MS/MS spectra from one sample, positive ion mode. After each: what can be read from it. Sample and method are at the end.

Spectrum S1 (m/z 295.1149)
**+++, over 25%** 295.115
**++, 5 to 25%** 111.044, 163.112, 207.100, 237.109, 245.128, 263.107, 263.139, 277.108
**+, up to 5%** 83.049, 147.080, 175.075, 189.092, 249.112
Ion formula probably C13H20NaO6+. This scan alone may not settle the call. Confidence 0.81. Retention 4.0 min.
Fragment ions: 295.115: C13H20NaO6+ (precursor); 237.109: C11H18NaO4+; 207.100: C10H16NaO3+; 189.092: C12H13O2+; 175.075: C11H11O2+; 163.112: C11H15O+; 147.080: C10H11O+; 111.044: C6H7O2+; 83.049: C5H7O+

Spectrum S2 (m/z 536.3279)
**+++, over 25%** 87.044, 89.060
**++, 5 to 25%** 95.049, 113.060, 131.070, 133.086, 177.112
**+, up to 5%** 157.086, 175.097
Likely formula C22H46O13 ([M+NH4]+, ion C22H50NO13+). Likely class: Organooxygen compounds. Confidence 0.84. Retention 4.0 min.
Fragment ions: 177.112: C8H17O4+; 175.097: C8H15O4+; 157.086: C8H13O3+; 133.086: C6H13O3+; 131.070: C6H11O3+; 113.060: C6H9O2+; 95.049: C6H7O+; 89.060: C4H9O2+; 87.044: C4H7O2+

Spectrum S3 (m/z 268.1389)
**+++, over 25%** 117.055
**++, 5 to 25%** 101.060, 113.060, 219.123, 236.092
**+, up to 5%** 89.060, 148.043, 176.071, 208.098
Likely formula C10H18O7 ([M+NH4]+, ion C10H22NO7+). Confidence 0.89. Retention 4.0 min.
Fragment ions: 117.055: C5H9O3+; 113.060: C6H9O2+; 101.060: C5H9O2+; 89.060: C4H9O2+

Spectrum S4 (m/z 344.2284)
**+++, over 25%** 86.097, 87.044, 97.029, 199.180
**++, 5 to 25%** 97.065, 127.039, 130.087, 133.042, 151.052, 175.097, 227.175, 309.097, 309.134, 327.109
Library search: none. Formula: undetermined. Small ions: 130.087 C6H12NO2+, 127.039 C6H7O3+, 97.065 C6H9O+, 97.029 C5H5O2+, 87.044 C4H7O2+, 86.097 C5H12N+. Commonly read as 86.097 (leucine or isoleucine immonium), though other structures fit. Retention 4.0 min.

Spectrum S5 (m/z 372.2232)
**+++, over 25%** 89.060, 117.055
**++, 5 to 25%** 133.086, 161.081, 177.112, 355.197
Likely COC(=O)COCCOCCOCCOCCOCCOCCO (C15H30O9, [M+NH4]+). Likely class: Carboxylic acids and derivatives. Confidence 0.73. Retention 4.1 min.
Chance of each structure for C15H30O9 [M+NH4]+: COC(=O)COCCOCCOCCOCCOCCOCCO: 73%; O=C(O)CCOCCOCCOCCOCCOCCOCCO: 5%; not listed: 22%
Fragment ions: 355.197: C15H31O9+; 177.112: C8H17O4+ (piece *CCOCCOCCOCCO); 161.081: C7H13O4+; 133.086: C6H13O3+ (piece *CCOCCOCCO); 117.055: C5H9O3+; 89.060: C4H9O2+ (piece *CCOCCO)

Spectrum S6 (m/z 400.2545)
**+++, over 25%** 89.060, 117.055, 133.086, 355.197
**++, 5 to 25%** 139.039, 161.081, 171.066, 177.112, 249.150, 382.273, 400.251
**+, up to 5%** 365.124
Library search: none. Candidate ion formulas, none certain: C17H38NO9+ (81% of fragment height). If C17H38NO9+: fragment formulas: 355.197 C15H31O9+, 177.112 C8H17O4+, 171.066 C8H11O4+, 161.081 C7H13O4+, 139.039 C7H7O3+, 133.086 C6H13O3+, 117.055 C5H9O3+, 89.060 C4H9O2+. Precursor loses C2H7N to 355.197. Retention 4.1 min.

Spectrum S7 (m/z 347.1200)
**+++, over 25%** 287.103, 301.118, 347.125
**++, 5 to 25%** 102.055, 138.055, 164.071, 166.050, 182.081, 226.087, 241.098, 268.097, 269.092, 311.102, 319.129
Likely calcium adduct ion: CaC17H24N2OCl+. Confidence 0.52. Retention 4.1 min.

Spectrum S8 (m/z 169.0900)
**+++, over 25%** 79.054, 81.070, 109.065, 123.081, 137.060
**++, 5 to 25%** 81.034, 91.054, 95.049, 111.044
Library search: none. Formula: undetermined. Retention 4.1 min.

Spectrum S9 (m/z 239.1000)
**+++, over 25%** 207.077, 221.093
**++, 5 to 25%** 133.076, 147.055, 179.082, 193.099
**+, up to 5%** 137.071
Likely formula C11H14N2O4 ([M+H]+, ion C11H15N2O4+). Confidence 0.81. Retention 4.1 min.
Fragment ions: 221.093: C11H13N2O3+; 207.077: C10H11N2O3+; 179.082: C9H11N2O2+; 147.055: C8H7N2O+; 137.071: C7H9N2O+; 133.076: C8H9N2+

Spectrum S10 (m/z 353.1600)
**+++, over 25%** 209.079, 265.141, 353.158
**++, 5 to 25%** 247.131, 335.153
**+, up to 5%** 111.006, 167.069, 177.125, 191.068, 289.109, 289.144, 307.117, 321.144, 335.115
Ion formula C18H25O7+; adduct and structure open. This scan alone may not settle the call. Retention 4.1 min.

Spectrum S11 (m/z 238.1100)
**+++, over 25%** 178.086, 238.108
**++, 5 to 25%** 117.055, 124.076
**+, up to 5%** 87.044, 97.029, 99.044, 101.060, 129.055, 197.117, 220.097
Likely formula C12H15NO4 ([M+H]+, ion C12H16NO4+). Confidence 0.80. Retention 4.1 min.
Fragment ions: 238.108: C12H16NO4+ (precursor); 220.097: C12H14NO3+; 178.086: C10H12NO2+; 129.055: C6H9O3+; 124.076: C7H10NO+; 117.055: C5H9O3+; 101.060: C5H9O2+; 99.044: C5H7O2+; 97.029: C5H5O2+; 87.044: C4H7O2+

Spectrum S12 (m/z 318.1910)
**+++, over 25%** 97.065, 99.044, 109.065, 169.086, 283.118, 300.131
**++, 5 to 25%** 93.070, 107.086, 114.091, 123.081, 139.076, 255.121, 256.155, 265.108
Ion formula probably C15H28NO6+. Confidence 0.61. Retention 4.2 min.
Fragment ions: 256.155: C13H22NO4+; 169.086: C9H13O3+; 139.076: C8H11O2+; 123.081: C8H11O+; 114.091: C6H12NO+; 109.065: C7H9O+; 107.086: C8H11+; 99.044: C5H7O2+; 97.065: C6H9O+; 93.070: C7H9+

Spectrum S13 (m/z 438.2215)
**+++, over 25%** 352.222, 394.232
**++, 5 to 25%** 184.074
Likely formula C19H33N3O7 ([M+Na]+, ion C19H33N3NaO7+). This scan alone may not settle the call. Confidence 0.71. Retention 4.2 min.
Fragment ions: 394.232: C18H33N3NaO5+; 352.222: C16H31N3NaO4+; 184.074: C10H11NNaO+

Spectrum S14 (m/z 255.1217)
**+++, over 25%** 255.120
**++, 5 to 25%** 109.065, 111.044, 131.085, 135.081, 137.060, 149.096, 159.081, 163.075, 177.091, 181.086, 205.086, 223.096, 237.112
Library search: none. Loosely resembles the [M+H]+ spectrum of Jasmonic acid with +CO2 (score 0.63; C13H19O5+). Formula: undetermined. Precursor loses H2O to 237.112, CH4O to 223.096, C6H10O4 to 109.065. Small ions: 149.096 C10H13O+, 135.081 C9H11O+, 131.085 C10H11+, 111.044 C6H7O2+, 109.065 C7H9O+. Retention 4.2 min.

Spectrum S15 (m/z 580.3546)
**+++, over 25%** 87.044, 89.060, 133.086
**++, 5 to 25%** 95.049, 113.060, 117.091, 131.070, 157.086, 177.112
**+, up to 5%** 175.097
Ion formula probably C24H54NO14+. Confidence 0.66. Retention 4.2 min.
Chance of each structure for C24H50O14 [M+NH4]+: OCCOCCOCCOCCOCCOCCOCCOCCOCCOCCOCCOCCOO: 20%; OCCOCCOCCOCCOCCOCCOOCCOCCOCCOCCOCCOCCO: 4%; not listed: 76%
Fragment ions: 177.112: C8H17O4+; 175.097: C8H15O4+; 157.086: C8H13O3+; 133.086: C6H13O3+; 131.070: C6H11O3+; 117.091: C6H13O2+; 113.060: C6H9O2+; 95.049: C6H7O+; 89.060: C4H9O2+; 87.044: C4H7O2+

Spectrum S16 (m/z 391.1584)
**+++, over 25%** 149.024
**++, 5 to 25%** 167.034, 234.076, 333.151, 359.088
Likely formula C15H28O10 ([M+Na]+, ion C15H28NaO10+). This scan alone may not settle the call. Confidence 0.70. Retention 4.2 min.
Chance of each structure for C15H28O10 [M+Na]+: COC(=O)COCCOCCOCCOCCOCCOCC(=O)O: 28%; not listed: 72%
Fragment ions: 167.034: C8H7O4+; 149.024: C8H5O3+

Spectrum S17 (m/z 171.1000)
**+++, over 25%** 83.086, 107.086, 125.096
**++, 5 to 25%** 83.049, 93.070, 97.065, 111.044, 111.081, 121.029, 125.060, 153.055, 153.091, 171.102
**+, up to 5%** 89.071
Likely formula C9H14O3 ([M+H]+, ion C9H15O3+). Confidence 0.78. Retention 4.2 min.
Fragment ions: 171.102: C9H15O3+ (precursor); 153.091: C9H13O2+; 125.096: C8H13O+; 125.060: C7H9O2+; 111.081: C7H11O+; 111.044: C6H7O2+; 107.086: C8H11+; 97.065: C6H9O+; 93.070: C7H9+; 83.086: C6H11+; 83.049: C5H7O+

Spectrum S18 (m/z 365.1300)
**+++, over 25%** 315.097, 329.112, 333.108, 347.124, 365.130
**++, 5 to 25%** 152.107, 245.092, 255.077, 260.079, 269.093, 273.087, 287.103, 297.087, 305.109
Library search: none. Formula: undetermined. Precursor loses C2H4O2 to 305.109. Small ions: 152.107 C9H14NO+. Retention 4.3 min.

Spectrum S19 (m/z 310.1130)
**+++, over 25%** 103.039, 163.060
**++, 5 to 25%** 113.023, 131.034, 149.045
Likely formula C11H16O9 ([M+NH4]+, ion C11H20NO9+). Confidence 0.87. Retention 4.3 min.
Fragment ions: 163.060: C6H11O5+; 149.045: C5H9O5+; 131.034: C5H7O4+; 113.023: C5H5O3+; 103.039: C4H7O3+

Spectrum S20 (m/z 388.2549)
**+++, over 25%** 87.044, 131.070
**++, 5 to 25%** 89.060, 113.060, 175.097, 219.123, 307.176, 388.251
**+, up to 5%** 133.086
Tentatively Octaethylene glycol, OCCOCCOCCOCCOCCOCCOCCOCCO (C16H34O9, [M+NH4]+). Likely class: Organooxygen compounds. Confidence 0.59. Retention 4.3 min.
Chance of each structure for C16H34O9 [M+NH4]+: Octaethylene glycol, OCCOCCOCCOCCOCCOCCOCCOCCO: 59%; not listed: 41%
Fragment ions: 388.251: C16H38NO9+ (precursor); 307.176: C14H27O7+; 175.097: C8H15O4+; 133.086: C6H13O3+; 131.070: C6H11O3+; 113.060: C6H9O2+; 89.060: C4H9O2+; 87.044: C4H7O2+

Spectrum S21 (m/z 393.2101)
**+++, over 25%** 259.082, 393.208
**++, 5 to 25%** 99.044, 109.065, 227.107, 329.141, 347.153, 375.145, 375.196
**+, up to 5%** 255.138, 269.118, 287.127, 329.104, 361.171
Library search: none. Formula: undetermined. Small ions: 109.065 C7H9O+, 99.044 C5H7O2+. Retention 4.3 min.

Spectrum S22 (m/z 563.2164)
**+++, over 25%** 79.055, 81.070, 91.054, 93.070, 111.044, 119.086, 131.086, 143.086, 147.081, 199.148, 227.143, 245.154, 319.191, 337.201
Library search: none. Candidate ion formulas, none certain: C25H39O12S+ (100% of fragment height). Top candidate: [M+H]+ of C25H38O12S. If C25H39O12S+: assigned ions: 337.201 C19H29O5+, 319.191 C19H27O4+, 245.154 C16H21O2+, 227.143 C16H19O+, 199.148 C15H19+, 147.081 C10H11O+, 143.086 C11H11+, 131.086 C10H11+, 119.086 C9H11+, 111.044 C6H7O2+, 93.070 C7H9+, 91.054 C7H7+, 81.070 C6H9+, 79.055 C6H7+. Retention 4.3 min.

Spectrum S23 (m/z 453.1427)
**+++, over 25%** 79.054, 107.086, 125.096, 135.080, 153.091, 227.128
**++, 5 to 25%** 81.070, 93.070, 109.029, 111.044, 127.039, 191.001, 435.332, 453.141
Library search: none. Candidate ion formulas, none certain: C18H29O11S+ (88% of fragment height); C21H26ClN2O7+ (91% of fragment height). Small ions: 153.091 C9H13O2+, 135.080 C9H11O+, 127.039 C6H7O3+, 125.096 C8H13O+, 111.044 C6H7O2+, 109.029 C6H5O2+, 107.086 C8H11+, 93.070 C7H9+, 81.070 C6H9+, 79.054 C6H7+. Retention 4.3 min.

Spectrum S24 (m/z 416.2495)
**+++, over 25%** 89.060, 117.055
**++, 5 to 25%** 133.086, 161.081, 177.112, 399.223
Tentatively COC(=O)COCCOCCOCCOCCOCCOCCOCCO or a related isomer (C17H34O10, [M+NH4]+). Confidence 0.52. Retention 4.3 min.
Chance of each structure for C17H34O10 [M+NH4]+: COC(=O)COCCOCCOCCOCCOCCOCCOCCO: 38%; not listed: 62%
Fragment ions: 399.223: C17H35O10+; 177.112: C8H17O4+; 161.081: C7H13O4+; 133.086: C6H13O3+; 117.055: C5H9O3+; 89.060: C4H9O2+

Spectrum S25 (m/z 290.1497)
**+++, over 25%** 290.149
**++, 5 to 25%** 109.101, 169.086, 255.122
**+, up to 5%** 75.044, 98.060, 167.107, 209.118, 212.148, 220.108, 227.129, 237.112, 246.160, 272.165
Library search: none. Formula: undetermined. Precursor loses CO2 to 246.160. Small ions: 167.107 C10H15O2+, 109.101 C8H13+, 98.060 C5H8NO+, 75.044 C3H7O2+. Retention 4.3 min.

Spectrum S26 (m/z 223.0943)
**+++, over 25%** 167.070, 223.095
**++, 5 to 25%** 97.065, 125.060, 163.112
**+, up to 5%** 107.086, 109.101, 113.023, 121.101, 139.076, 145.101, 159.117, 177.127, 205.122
Likely formula C10H16O4 ([M+Na]+, ion C10H16NaO4+). Confidence 0.76. Retention 4.4 min.
Fragment ions: 223.095: C10H16NaO4+ (precursor); 167.070: C9H11O3+; 139.076: C8H11O2+; 125.060: C7H9O2+; 121.101: C9H13+; 113.023: C5H5O3+; 109.101: C8H13+; 107.086: C8H11+; 97.065: C6H9O+

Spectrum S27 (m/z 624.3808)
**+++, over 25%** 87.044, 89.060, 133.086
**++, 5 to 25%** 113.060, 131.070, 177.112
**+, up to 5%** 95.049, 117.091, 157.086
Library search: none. Formula: undetermined. Small ions: 133.086 C6H13O3+, 131.070 C6H11O3+, 113.060 C6H9O2+, 89.060 C4H9O2+, 87.044 C4H7O2+. Commonly read as 133.086 (polyethylene glycol unit), 89.060 (polyethylene glycol unit), though other structures fit. Retention 4.4 min.

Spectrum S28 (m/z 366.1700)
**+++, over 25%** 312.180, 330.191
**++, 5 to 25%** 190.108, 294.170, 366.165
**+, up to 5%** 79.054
Ion formula probably C22H24NO4+. This ion alone may not settle the call. Much of the strong signal is not assigned to this ion. Retention 4.4 min.

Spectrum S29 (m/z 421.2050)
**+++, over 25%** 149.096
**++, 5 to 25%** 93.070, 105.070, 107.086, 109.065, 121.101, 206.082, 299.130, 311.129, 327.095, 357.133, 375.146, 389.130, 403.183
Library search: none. Formula: undetermined. Small ions: 149.096 C10H13O+, 121.101 C9H13+, 109.065 C7H9O+, 107.086 C8H11+, 105.070 C8H9+, 93.070 C7H9+. Retention 4.4 min.

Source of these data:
Organism: Pseudo-nitzschia delicatissima
Acquired on: Q-Exactive
Material: culture dissolved organic matter
Extract: unfiltered
Project: Pseudonitzschia Metabolomes
